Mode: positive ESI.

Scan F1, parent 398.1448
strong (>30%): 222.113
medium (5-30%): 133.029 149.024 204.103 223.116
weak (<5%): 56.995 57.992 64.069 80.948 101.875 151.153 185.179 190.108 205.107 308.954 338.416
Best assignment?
Ion C18H24NO9+, likely [M+H]+ of C18H23NO9; structure open. Likely class: Organooxygen compounds. Confidence 0.87. Eluted at 2.7 min.
Annotated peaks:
- 133.029 = C8H5O2+
- 149.024 = C8H5O3+
- 204.103 = C12H14NO2+ loss of C6H10O7
- 222.113 = C12H16NO3+ loss of C6H8O6
Ranked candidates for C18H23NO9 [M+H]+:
- CCN(CC)C(=O)c1cccc(C(=O)OC2OC(C(=O)O)C(O)C(O)C2O)c1 (in silico), p=6%
- CCN(CC)C(=O)c1ccccc1C(=O)OC1OC(C(=O)O)C(O)C(O)C1O (in silico), p=4%
- something else, p=90%

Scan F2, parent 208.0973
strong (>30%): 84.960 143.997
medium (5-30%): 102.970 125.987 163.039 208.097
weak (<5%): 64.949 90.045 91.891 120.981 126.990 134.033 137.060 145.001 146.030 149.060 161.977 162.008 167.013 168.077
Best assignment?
Probably not a sample metabolite as such: calcium adduct ion, CaC5H18N3O3+. Confidence 0.67. Eluted at 3.2 min.

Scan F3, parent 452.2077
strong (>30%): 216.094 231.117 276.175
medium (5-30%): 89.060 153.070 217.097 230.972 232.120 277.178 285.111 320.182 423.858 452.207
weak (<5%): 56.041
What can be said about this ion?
[M+H]+ of C26H29NO6; best candidate, uncertain: C[N+](C)(CCC=C1c2ccccc2C=Cc2ccccc21)C1OC(C(=O)[O-])C(O)C(O)C1O. Confidence 0.59. Eluted at 3.4 min.
Annotated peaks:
- 153.070 = C12H9+
- 216.094 = C17H12+•
- 231.117 = C18H15+
- 276.175 = C20H22N+ loss of C6H8O6
- 452.207 = precursor
Ranked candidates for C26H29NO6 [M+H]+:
- C[N+](C)(CCC=C1c2ccccc2C=Cc2ccccc21)C1OC(C(=O)[O-])C(O)C(O)C1O, p=59%
- something else, p=41%

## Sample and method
Organism or sample type: Homo sapiens
Acquired on: Q Exactive
Run details: material: serum
Data set: U19 T1000 Serum Untargeted Metabolomics
Tags: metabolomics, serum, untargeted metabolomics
